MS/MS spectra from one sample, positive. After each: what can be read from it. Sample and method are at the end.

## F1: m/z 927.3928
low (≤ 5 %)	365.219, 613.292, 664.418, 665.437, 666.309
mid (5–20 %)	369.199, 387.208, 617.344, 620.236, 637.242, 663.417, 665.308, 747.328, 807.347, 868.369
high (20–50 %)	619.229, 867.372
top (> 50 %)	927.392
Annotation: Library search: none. No formula scored well. Losses from the precursor: C2H4O2 to 867.372, C6H12O6 to 747.328. tR 6.0 min.

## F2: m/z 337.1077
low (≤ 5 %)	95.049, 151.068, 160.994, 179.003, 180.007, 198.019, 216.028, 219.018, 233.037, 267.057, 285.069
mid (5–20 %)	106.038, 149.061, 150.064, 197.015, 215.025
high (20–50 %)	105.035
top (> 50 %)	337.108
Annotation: [M+Na]+ of C18H18O5, probably Diethylene glycol dibenzoate, O=C(OCCOCCOC(=O)c1ccccc1)c1ccccc1. tR 6.0 min.

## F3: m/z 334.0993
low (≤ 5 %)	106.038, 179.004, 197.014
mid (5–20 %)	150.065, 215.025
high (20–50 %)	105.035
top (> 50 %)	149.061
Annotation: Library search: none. No formula scored well. tR 6.0 min.

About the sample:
Species: Homo sapiens
Mass spectrometer: maXis
Preparation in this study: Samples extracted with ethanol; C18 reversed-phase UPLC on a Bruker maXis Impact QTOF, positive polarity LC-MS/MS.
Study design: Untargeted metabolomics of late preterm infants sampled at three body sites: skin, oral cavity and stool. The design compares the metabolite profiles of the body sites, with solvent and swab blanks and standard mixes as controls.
Clinical group: healthy late preterm infant
Method: C18 RP-UPLC maXis Impact positive mode
Material: oral cavity swab
Tags: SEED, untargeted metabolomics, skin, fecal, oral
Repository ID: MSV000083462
